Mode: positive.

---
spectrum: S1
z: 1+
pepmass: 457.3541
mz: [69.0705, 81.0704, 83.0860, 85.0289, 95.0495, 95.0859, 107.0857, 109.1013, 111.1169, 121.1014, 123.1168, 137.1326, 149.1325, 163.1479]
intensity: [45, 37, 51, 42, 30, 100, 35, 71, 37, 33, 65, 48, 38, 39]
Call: Ion formula probably C26H49O6+. This scan alone may not settle the call. Retention time: 901 s.
Annotated peaks: 69.0705: C5H9+; 81.0704: C6H9+; 83.0860: C6H11+; 85.0289: C4H5O2+; 95.0495: C6H7O+; 95.0859: C7H11+; 107.0857: C8H11+; 109.1013: C8H13+; 111.1169: C8H15+; 121.1014: C9H13+; 123.1168: C9H15+; 137.1326: C10H17+; 149.1325: C11H17+; 163.1479: C12H19+

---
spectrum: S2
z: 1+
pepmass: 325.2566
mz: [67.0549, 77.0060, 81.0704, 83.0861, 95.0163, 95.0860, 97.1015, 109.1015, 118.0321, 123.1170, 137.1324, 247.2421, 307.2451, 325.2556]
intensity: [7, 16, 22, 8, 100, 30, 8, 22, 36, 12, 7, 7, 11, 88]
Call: Ion formula probably C20H37OS+. This ion alone may not settle the call. Retention time: 925 s.

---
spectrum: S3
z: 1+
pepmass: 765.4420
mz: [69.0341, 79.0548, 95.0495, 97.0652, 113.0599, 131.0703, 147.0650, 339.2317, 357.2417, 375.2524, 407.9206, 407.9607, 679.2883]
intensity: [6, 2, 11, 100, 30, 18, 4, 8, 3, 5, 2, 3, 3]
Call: [M+H]+ of C41H64O13; best candidate, uncertain: digitoxin, CC1OC(OC2C(O)CC(OC3C(O)CC(OC4CCC5(C)C(CCC6C5CCC5(C)C(C7=CC(=O)OC7)CCC65O)C4)OC3C)OC2C)CC(O)C1O. Likely class: Steroids and steroid derivatives. Retention time: 936 s.
Ranked candidates for C41H64O13 [M+H]+: digitoxin, CC1OC(OC2C(O)CC(OC3C(O)CC(OC4CCC5(C)C(CCC6C5CCC5(C)C(C7=CC(=O)OC7)CCC65O)C4)OC3C)OC2C)CC(O)C1O: 0.69; CC1CC(OC2C(O)CC(OC3CCC4(C)C(CCC5C4CCC4(C)C(C6=CC(=O)OC6)CCC54O)C3)OC2C)OC(O)C1OC1CC(O)C(O)C(C)O1: 0.05; none of these: 0.26
Annotated peaks: 69.0341: C4H5O+; 95.0495: C6H7O+; 97.0652: C6H9O+; 113.0599: C6H9O2+; 131.0703: C6H11O3+; 339.2317: C23H31O2+; 375.2524: C23H35O4+

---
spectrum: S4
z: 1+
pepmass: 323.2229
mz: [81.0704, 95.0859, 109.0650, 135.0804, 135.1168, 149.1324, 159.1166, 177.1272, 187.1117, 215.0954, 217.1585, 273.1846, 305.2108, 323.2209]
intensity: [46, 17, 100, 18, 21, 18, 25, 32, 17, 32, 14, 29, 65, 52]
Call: Candidate ion formulas, none certain: C19H31O4+ (score 0.90, explains 90%). Under C19H31O4+: fragment formulas: 305.2108 C19H29O3+, 273.1846 C18H25O2+, 217.1585 C15H21O+, 177.1272 C12H17O+, 159.1166 C12H15+, 149.1324 C11H17+, 135.1168 C10H15+, 135.0804 C9H11O+, 109.0650 C7H9O+, 95.0859 C7H11+, 81.0704 C6H9+. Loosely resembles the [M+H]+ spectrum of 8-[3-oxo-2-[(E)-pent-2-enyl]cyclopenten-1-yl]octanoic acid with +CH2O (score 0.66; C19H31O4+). Retention time: 919 s.

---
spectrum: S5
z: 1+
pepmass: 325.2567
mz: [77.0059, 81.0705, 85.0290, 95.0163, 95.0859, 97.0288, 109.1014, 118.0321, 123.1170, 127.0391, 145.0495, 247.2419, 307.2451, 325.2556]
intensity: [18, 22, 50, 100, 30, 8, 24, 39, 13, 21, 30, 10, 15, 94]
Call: Precursor loses H2O to 307.2451. Fragments with one fitting formula: 123.1170 C9H15+, 109.1014 C8H13+, 97.0288 C5H5O2+, 95.0859 C7H11+, 85.0290 C4H5O2+, 81.0705 C6H9+. Retention time: 906 s.

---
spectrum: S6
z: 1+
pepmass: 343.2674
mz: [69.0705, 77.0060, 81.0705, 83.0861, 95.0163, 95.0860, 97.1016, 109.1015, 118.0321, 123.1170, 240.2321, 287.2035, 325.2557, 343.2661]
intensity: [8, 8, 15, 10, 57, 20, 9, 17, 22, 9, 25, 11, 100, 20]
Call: C20H39O2S+; most likely C20H38O2S as [M+H]+. No structure assigned. Retention time: 922 s.
Ranked candidates for C20H38O2S [M+H]+: CCCCCC=CCC=CCCCCCCCCS(=O)CCO (in silico): 0.18; none of these: 0.82
Annotated peaks: 69.0705: C5H9+; 77.0060: C2H5OS+; 81.0705: C6H9+; 83.0861: C6H11+; 95.0163: C2H7O2S+; 95.0860: C7H11+; 97.1016: C7H13+; 109.1015: C8H13+; 123.1170: C9H15+; 287.2035: C16H31O2S+ (loss of C4H8); 325.2557: C20H37OS+ (loss of H2O); 343.2661: precursor

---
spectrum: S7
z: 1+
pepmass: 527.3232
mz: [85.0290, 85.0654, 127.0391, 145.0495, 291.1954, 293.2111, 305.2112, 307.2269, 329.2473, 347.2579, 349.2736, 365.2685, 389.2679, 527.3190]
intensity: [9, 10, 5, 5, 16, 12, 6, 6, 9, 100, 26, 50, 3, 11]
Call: Ion formula probably C28H47O9+. Retention time: 909 s.
Annotated peaks: 85.0290: C4H5O2+; 85.0654: C5H9O+; 127.0391: C6H7O3+; 145.0495: C6H9O4+; 291.1954: C18H27O3+; 293.2111: C18H29O3+; 305.2112: C19H29O3+; 307.2269: C19H31O3+; 329.2473: C22H33O2+ (loss of C6H14O7); 347.2579: C22H35O3+ (loss of C6H12O6); 349.2736: C22H37O3+ (loss of C6H10O6); 365.2685: C22H37O4+ (loss of C6H10O5); 527.3190: precursor

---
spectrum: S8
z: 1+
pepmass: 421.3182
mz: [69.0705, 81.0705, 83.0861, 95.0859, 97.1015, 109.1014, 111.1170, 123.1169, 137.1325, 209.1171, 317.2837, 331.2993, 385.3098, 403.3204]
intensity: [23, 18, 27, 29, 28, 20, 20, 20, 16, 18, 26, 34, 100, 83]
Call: Fragments with one fitting formula: 137.1325 C10H17+, 123.1169 C9H15+, 111.1170 C8H15+, 109.1014 C8H13+, 97.1015 C7H13+, 95.0859 C7H11+, 83.0861 C6H11+, 81.0705 C6H9+, 69.0705 C5H9+. Retention time: 916 s.

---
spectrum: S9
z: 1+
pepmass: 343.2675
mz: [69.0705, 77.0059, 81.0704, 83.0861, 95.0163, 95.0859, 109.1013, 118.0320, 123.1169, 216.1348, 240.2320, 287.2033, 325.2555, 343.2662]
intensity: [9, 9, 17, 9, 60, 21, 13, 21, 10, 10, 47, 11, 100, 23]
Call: C20H39O2S+; most likely C20H38O2S as [M+H]+. No structure assigned. Retention time: 903 s.
Ranked candidates for C20H38O2S [M+H]+: CCCCCC=CCC=CCCCCCCCCS(=O)CCO (in silico): 0.18; none of these: 0.82
Annotated peaks: 69.0705: C5H9+; 77.0059: C2H5OS+; 81.0704: C6H9+; 83.0861: C6H11+; 95.0163: C2H7O2S+; 95.0859: C7H11+; 109.1013: C8H13+; 123.1169: C9H15+; 287.2033: C16H31O2S+ (loss of C4H8); 325.2555: C20H37OS+ (loss of H2O); 343.2662: precursor

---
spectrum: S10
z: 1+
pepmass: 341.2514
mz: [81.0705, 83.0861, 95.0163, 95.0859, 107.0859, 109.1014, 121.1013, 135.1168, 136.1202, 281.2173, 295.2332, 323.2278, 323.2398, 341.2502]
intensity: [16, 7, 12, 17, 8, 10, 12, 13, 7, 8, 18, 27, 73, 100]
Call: Precursor loses H2O to 323.2398. Fragments with one fitting formula: 135.1168 C10H15+, 121.1013 C9H13+, 109.1014 C8H13+, 107.0859 C8H11+, 95.0859 C7H11+, 83.0861 C6H11+, 81.0705 C6H9+. Retention time: 926 s.

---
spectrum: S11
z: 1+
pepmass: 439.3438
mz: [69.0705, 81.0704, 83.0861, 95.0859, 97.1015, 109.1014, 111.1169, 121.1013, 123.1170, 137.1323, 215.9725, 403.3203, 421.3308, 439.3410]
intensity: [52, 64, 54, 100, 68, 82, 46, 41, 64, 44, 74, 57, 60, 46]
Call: Ion formula probably C26H47O5+. This ion alone may not settle the call. Retention time: 903 s.
Annotated peaks: 69.0705: C5H9+; 81.0704: C6H9+; 83.0861: C6H11+; 95.0859: C7H11+; 97.1015: C7H13+; 109.1014: C8H13+; 111.1169: C8H15+; 121.1013: C9H13+; 123.1170: C9H15+; 137.1323: C10H17+; 403.3203: C26H43O3+ (loss of 2 H2O); 421.3308: C26H45O4+ (loss of H2O); 439.3410: precursor

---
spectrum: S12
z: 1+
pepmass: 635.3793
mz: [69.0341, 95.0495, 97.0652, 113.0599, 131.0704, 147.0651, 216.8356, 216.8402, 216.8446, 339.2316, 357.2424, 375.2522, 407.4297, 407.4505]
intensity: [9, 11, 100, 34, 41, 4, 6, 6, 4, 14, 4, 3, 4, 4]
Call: C35H55O10+; most likely C35H54O10 as [M+H]+. No structure assigned. Retention time: 939 s.
Ranked candidates for C35H54O10 [M+H]+: CC1OC(OC2C(O)CC(OC3CCC4(C)C(CCC5C4CCC4(C)C(C6=CC(=O)OC6)CCC54O)C3)OC2C)CC(O)C1O: 0.44; none of these: 0.56
Annotated peaks: 69.0341: C4H5O+; 95.0495: C6H7O+; 97.0652: C6H9O+; 113.0599: C6H9O2+; 131.0704: C6H11O3+; 147.0651: C6H11O4+; 339.2316: C23H31O2+; 357.2424: C23H33O3+

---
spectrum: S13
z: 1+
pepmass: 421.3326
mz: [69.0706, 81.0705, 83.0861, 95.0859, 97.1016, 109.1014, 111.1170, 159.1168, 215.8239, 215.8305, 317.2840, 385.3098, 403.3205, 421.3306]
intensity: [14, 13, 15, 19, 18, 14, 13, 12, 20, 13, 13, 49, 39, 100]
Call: Ion formula probably C26H45O4+. Retention time: 921 s.
Annotated peaks: 69.0706: C5H9+; 81.0705: C6H9+; 83.0861: C6H11+; 95.0859: C7H11+; 97.1016: C7H13+; 109.1014: C8H13+; 111.1170: C8H15+; 159.1168: C12H15+; 317.2840: C22H37O+ (loss of C4H8O3); 385.3098: C26H41O2+ (loss of 2 H2O); 403.3205: C26H43O3+ (loss of H2O); 421.3306: precursor

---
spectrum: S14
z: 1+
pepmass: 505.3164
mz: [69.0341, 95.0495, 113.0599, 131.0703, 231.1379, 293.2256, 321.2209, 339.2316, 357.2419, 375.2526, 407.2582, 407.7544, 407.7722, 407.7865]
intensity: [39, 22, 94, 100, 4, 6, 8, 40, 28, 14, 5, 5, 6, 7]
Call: [M+H]+ of C29H44O7; best candidate, uncertain: Desglucocoroloside, CC1OC(OC2CCC3(C)C(CCC4C3CCC3(C)C(C5=CC(=O)OC5)CCC43O)C2)CC(O)C1O. Likely class: Steroids and steroid derivatives. Retention time: 930 s.
Ranked candidates for C29H44O7 [M+H]+: Desglucocoroloside, CC1OC(OC2CCC3(C)C(CCC4C3CCC3(C)C(C5=CC(=O)OC5)CCC43O)C2)CC(O)C1O: 0.55; none of these: 0.45
Annotated peaks: 69.0341: C4H5O+; 95.0495: C6H7O+; 113.0599: C6H9O2+; 131.0703: C6H11O3+; 231.1379: C15H19O2+; 293.2256: C22H29+; 339.2316: C23H31O2+ (loss of C6H14O5); 357.2419: C23H33O3+ (loss of C6H12O4); 375.2526: C23H35O4+ (loss of C6H10O3); 407.2582: C27H35O3+ (loss of C2H10O4)

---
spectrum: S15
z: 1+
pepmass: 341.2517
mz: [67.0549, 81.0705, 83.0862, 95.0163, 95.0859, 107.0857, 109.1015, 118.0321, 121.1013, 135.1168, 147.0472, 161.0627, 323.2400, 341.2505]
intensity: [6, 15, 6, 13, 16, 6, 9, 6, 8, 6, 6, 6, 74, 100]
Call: Fragments with one fitting formula: 135.1168 C10H15+, 121.1013 C9H13+, 109.1015 C8H13+, 107.0857 C8H11+, 95.0859 C7H11+, 83.0862 C6H11+, 81.0705 C6H9+, 67.0549 C5H7+. Candidate ion formulas, none certain: C20H37O2S+ (score 0.24, explains 96%). Retention time: 916 s.

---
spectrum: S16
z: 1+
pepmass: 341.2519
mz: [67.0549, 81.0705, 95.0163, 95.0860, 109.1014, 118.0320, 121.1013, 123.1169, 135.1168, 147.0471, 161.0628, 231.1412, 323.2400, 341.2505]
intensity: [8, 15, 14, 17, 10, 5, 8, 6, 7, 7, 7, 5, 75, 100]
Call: Fragments with one fitting formula: 135.1168 C10H15+, 123.1169 C9H15+, 121.1013 C9H13+, 109.1014 C8H13+, 95.0860 C7H11+, 81.0705 C6H9+, 67.0549 C5H7+. Candidate ion formulas, none certain: C20H37O2S+ (score 0.18, explains 96%). Retention time: 898 s.

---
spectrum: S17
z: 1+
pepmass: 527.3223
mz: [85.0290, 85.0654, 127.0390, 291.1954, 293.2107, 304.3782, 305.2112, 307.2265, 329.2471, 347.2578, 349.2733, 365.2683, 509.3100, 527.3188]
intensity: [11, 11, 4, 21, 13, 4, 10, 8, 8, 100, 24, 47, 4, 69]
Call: Precursor loses C6H10O5 to 365.2683, C6H12O6 to 347.2578. Candidate ion formulas, none certain: C28H47O9+ (score 0.85, explains 89%). Under C28H47O9+: fragments: 509.3100 C28H45O8+, 365.2683 C22H37O4+, 349.2733 C22H37O3+, 347.2578 C22H35O3+, 329.2471 C22H33O2+, 307.2265 C19H31O3+, 305.2112 C19H29O3+, 293.2107 C18H29O3+, 291.1954 C18H27O3+, 127.0390 C6H7O3+, 85.0654 C5H9O+, 85.0290 C4H5O2+. Retention time: 927 s.

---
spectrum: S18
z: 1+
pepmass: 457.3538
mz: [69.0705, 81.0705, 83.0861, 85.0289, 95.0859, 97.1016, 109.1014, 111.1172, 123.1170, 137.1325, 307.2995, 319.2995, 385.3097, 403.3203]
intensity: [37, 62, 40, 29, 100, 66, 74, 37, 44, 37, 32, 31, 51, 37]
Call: Ion formula probably C26H49O6+. Retention time: 918 s.
Annotated peaks: 69.0705: C5H9+; 81.0705: C6H9+; 83.0861: C6H11+; 85.0289: C4H5O2+; 95.0859: C7H11+; 97.1016: C7H13+; 109.1014: C8H13+; 111.1172: C8H15+; 123.1170: C9H15+; 137.1325: C10H17+; 307.2995: C21H39O+ (loss of C5H10O5); 319.2995: C22H39O+ (loss of C4H10O5); 385.3097: C26H41O2+ (loss of H8O4); 403.3203: C26H43O3+ (loss of 3 H2O)

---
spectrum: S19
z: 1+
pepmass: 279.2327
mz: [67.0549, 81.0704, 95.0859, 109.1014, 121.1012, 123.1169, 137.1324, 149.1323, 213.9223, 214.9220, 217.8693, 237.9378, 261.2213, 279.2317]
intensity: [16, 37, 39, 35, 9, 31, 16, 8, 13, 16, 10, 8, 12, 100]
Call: Likely the lipid FA 18:3 (C18H30O2, [M+H]+). Retention time: 899 s.
Annotated peaks: 67.0549: C5H7+; 81.0704: C6H9+ (loss of C12H22O2); 95.0859: C7H11+ (loss of C11H20O2); 109.1014: C8H13+ (loss of C10H18O2); 121.1012: C9H13+ (loss of C9H18O2); 123.1169: C9H15+ (loss of C9H16O2); 137.1324: C10H17+ (loss of C8H14O2); 149.1323: C11H17+ (loss of C7H14O2); 261.2213: C18H29O+ (loss of H2O); 279.2317: precursor

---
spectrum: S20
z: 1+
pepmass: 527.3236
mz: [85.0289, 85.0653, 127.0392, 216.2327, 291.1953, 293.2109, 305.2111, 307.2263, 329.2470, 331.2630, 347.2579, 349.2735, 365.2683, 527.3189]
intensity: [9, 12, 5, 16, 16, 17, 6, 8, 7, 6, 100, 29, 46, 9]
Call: Ion formula probably C28H47O9+. Retention time: 899 s.
Annotated peaks: 85.0289: C4H5O2+; 85.0653: C5H9O+; 127.0392: C6H7O3+; 291.1953: C18H27O3+; 293.2109: C18H29O3+; 305.2111: C19H29O3+; 307.2263: C19H31O3+; 329.2470: C22H33O2+ (loss of C6H14O7); 331.2630: C22H35O2+ (loss of C6H12O7); 347.2579: C22H35O3+ (loss of C6H12O6); 349.2735: C22H37O3+ (loss of C6H10O6); 365.2683: C22H37O4+ (loss of C6H10O5); 527.3189: precursor

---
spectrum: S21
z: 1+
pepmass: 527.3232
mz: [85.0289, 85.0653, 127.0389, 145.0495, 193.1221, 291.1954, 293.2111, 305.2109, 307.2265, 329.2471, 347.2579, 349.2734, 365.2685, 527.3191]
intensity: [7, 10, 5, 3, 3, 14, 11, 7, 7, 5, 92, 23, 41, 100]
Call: Ion formula probably C28H47O9+. Retention time: 918 s.
Annotated peaks: 85.0289: C4H5O2+; 85.0653: C5H9O+; 127.0389: C6H7O3+; 291.1954: C18H27O3+; 293.2111: C18H29O3+; 305.2109: C19H29O3+; 307.2265: C19H31O3+; 329.2471: C22H33O2+ (loss of C6H14O7); 347.2579: C22H35O3+ (loss of C6H12O6); 349.2734: C22H37O3+ (loss of C6H10O6); 365.2685: C22H37O4+ (loss of C6H10O5); 527.3191: precursor

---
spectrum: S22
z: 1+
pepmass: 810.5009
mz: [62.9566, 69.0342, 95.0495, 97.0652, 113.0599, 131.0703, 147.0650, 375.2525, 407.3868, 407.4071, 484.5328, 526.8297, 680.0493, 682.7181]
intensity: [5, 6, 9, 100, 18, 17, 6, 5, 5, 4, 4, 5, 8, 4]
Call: C43H72NO13+; most likely C43H68O13 as [M+NH4]+. No structure assigned. Likely class: Steroids and steroid derivatives. Retention time: 939 s.
Ranked candidates for C43H68O13 [M+NH4]+: COC1CC(OC2CCC3(C)C(CCC4C3CCC3(C)C(C5=CC(=O)OC5)CCC43O)C2)OC(C)C1OC1CC(O)C(OC2CC(O)C(OC)C(C)O2)C(C)O1: 0.14; CC1OC(OC2C(O)CC(OC3C(O)CC(OC4CCC5(C)C(CCC6(C)C5CC(O)C5(C)C(C7=CC(=O)OC7)CCC65C)C4)OC3C)OC2C)CC(O)C1O: 0.13; C=C1C=C(C2CCC3(O)C4CCC5CC(OC6CC(O)C(OC7CC(O)C(OC8CC(O)C(OC)C(C)O8)C(C)O7)C(C)O6)CCC5(C)C4CC(O)C23C)CO1: 0.08; COC1CC(OC2C(C)OC(OC3C(O)CC(OC4CCC5(C)C(CCC6C5CCC5(C)C(C7=CC(=O)OC7)CCC65O)C4)OC3C)CC2OC)OC(C)C1O: 0.06; none of these: 0.59
Annotated peaks: 69.0342: C4H5O+; 95.0495: C6H7O+; 97.0652: C6H9O+; 113.0599: C6H9O2+; 131.0703: C6H11O3+; 147.0650: C6H11O4+; 375.2525: C23H35O4+

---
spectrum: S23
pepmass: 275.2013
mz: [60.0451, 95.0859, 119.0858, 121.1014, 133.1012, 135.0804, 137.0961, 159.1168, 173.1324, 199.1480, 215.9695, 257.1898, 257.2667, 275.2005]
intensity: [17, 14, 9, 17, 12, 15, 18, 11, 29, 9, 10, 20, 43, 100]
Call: The ion is C18H27O2+. Retention time: 916 s.
Ranked candidates for C18H26O2 [M+H]+: CC(=O)C=CC=C(C)C=CC1=C(C)C(O)CCC1(C)C: 0.08; CC(=O)C=CC=C(C)C=CC1C(C)=CC(O)CC1(C)C: 0.06; CC(=O)C=CC=C(C)C=CC12OC1(C)CCCC2(C)C: 0.04; none of these: 0.82
Annotated peaks: 95.0859: C7H11+ (loss of C11H16O2); 119.0858: C9H11+ (loss of C9H16O2); 121.1014: C9H13+ (loss of C9H14O2); 133.1012: C10H13+ (loss of C8H14O2); 135.0804: C9H11O+ (loss of C9H16O); 137.0961: C9H13O+ (loss of C9H14O); 159.1168: C12H15+ (loss of C6H12O2); 173.1324: C13H17+ (loss of C5H10O2); 199.1480: C15H19+ (loss of C3H8O2); 257.1898: C18H25O+ (loss of H2O); 275.2005: precursor

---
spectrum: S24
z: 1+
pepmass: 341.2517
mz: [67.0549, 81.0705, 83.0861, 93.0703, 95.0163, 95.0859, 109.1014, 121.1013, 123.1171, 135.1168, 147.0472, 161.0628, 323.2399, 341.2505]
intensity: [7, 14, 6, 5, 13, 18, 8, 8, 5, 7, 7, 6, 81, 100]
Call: Candidate ion formulas, none certain: C20H37O2S+ (score 0.51, explains 97%). Under C20H37O2S+: main product ions: 323.2399 C20H35OS+, 161.0628 C7H13O2S+, 147.0472 C6H11O2S+, 135.1168 C10H15+, 123.1171 C9H15+, 121.1013 C9H13+, 109.1014 C8H13+, 95.0859 C7H11+, 95.0163 C2H7O2S+, 93.0703 C7H9+, 83.0861 C6H11+, 81.0705 C6H9+, 67.0549 C5H7+. Retention time: 907 s.

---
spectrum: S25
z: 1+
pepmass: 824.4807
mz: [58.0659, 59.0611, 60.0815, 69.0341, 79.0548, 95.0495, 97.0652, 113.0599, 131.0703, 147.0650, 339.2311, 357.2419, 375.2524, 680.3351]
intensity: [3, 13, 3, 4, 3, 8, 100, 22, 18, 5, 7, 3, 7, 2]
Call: [M+NH4]+ of C43H66O14; a weak lead is CC(=O)OC1CC(OC2CCC3(C)C(CCC4C3CCC3(C)C(C5=CC(=O)OC5)CCC43O)C2)OC(C)C1OC1CC(O)C(OC2CC(O)C(O)C(C)O2)C(C)O1 or something close to it. Retention time: 929 s.
Ranked candidates for C43H66O14 [M+NH4]+: CC(=O)OC1CC(OC2CCC3(C)C(CCC4C3CCC3(C)C(C5=CC(=O)OC5)CCC43O)C2)OC(C)C1OC1CC(O)C(OC2CC(O)C(O)C(C)O2)C(C)O1: 0.21; Acetyldigitoxin, CC(=O)OC1CC(OC2C(O)CC(OC3C(O)CC(OC4CCC5(C)C(CCC6C5CCC5(C)C(C7=CC(=O)OC7)CCC65O)C4)OC3C)OC2C)OC(C)C1O: 0.14; none of these: 0.65
Annotated peaks: 95.0495: C6H7O+; 97.0652: C6H9O+; 113.0599: C6H9O2+; 131.0703: C6H11O3+; 147.0650: C6H11O4+; 339.2311: C23H31O2+; 375.2524: C23H35O4+

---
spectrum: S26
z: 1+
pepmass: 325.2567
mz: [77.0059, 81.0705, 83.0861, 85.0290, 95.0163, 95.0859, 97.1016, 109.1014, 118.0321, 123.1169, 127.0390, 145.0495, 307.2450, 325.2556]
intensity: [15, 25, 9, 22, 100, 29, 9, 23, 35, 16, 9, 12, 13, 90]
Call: Ion formula probably C20H37OS+. This ion alone may not settle the call. Retention time: 915 s.

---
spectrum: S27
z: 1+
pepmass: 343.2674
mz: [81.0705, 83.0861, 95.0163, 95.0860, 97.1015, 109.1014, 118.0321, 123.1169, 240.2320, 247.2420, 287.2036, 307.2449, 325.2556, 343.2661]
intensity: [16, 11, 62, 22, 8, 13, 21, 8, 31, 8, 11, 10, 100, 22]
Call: C20H39O2S+; most likely C20H38O2S as [M+H]+. No structure assigned. Retention time: 913 s.
Ranked candidates for C20H38O2S [M+H]+: CCCCCC=CCC=CCCCCCCCCS(=O)CCO (in silico): 0.18; none of these: 0.82
Annotated peaks: 81.0705: C6H9+; 83.0861: C6H11+; 95.0163: C2H7O2S+; 95.0860: C7H11+; 97.1015: C7H13+; 109.1014: C8H13+; 123.1169: C9H15+; 247.2420: C18H31+ (loss of C2H8O2S); 287.2036: C16H31O2S+ (loss of C4H8); 307.2449: C20H35S+ (loss of 2 H2O); 325.2556: C20H37OS+ (loss of H2O); 343.2661: precursor

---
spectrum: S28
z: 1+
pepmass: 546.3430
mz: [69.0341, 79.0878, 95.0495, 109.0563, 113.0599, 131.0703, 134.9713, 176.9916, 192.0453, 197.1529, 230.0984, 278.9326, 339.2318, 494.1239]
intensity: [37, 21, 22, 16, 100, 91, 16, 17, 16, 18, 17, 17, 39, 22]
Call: Ion formula probably C31H48NO7+. Retention time: 937 s.
Ranked candidates for C31H44O7 [M+NH4]+: COC1=CC2C(=CCC3C2(C)C(=O)CC2(C)C(C(C)(O)C(=O)C=CC(C)(C)O)C(O)CC32C)C(C)(C)C1=O: 0.11; none of these: 0.89
Annotated peaks: 69.0341: C4H5O+; 95.0495: C6H7O+; 113.0599: C6H9O2+; 131.0703: C6H11O3+; 176.9916: C4H3NO7+•; 197.1529: C12H21O2+; 339.2318: C23H31O2+

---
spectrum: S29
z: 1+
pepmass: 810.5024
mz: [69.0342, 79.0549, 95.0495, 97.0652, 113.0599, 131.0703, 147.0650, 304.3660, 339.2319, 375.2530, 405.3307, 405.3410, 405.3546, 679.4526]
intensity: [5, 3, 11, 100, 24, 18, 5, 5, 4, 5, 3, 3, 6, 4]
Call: [M+NH4]+ of C43H68O13; a weak lead is COC1CC(OC2CCC3(C)C(CCC4C3CCC3(C)C(C5=CC(=O)OC5)CCC43O)C2)OC(C)C1OC1CC(O)C(OC2CC(O)C(OC)C(C)O2)C(C)O1 or something close to it. Retention time: 921 s.
Ranked candidates for C43H68O13 [M+NH4]+: COC1CC(OC2CCC3(C)C(CCC4C3CCC3(C)C(C5=CC(=O)OC5)CCC43O)C2)OC(C)C1OC1CC(O)C(OC2CC(O)C(OC)C(C)O2)C(C)O1: 0.08; COC1CC(OC2C(C)OC(OC3C(O)CC(OC4CCC5(C)C(CCC6C5CCC5(C)C(C7=CC(=O)OC7)CCC65O)C4)OC3C)CC2OC)OC(C)C1O: 0.07; CC1OC(OC2C(O)CC(OC3C(O)CC(OC4CCC5(C)C(CCC6(C)C5CC(O)C5(C)C(C7=CC(=O)OC7)CCC65C)C4)OC3C)OC2C)CC(O)C1O: 0.06; C=C1C=C(C2CCC3(O)C4CCC5CC(OC6CC(O)C(OC7CC(O)C(OC8CC(O)C(OC)C(C)O8)C(C)O7)C(C)O6)CCC5(C)C4CC(O)C23C)CO1: 0.03; none of these: 0.76
Annotated peaks: 69.0342: C4H5O+; 95.0495: C6H7O+; 97.0652: C6H9O+; 113.0599: C6H9O2+; 131.0703: C6H11O3+; 147.0650: C6H11O4+; 375.2530: C23H35O4+

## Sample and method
Organism or sample type: Euploea core
Instrument: Q Exactive
Study design: Untargeted metabolomics of a gut segment (midgut, MG1) from the butterfly Euploea core.
Title: Euploeacore ECMG1gutsegment untargeted mzxml
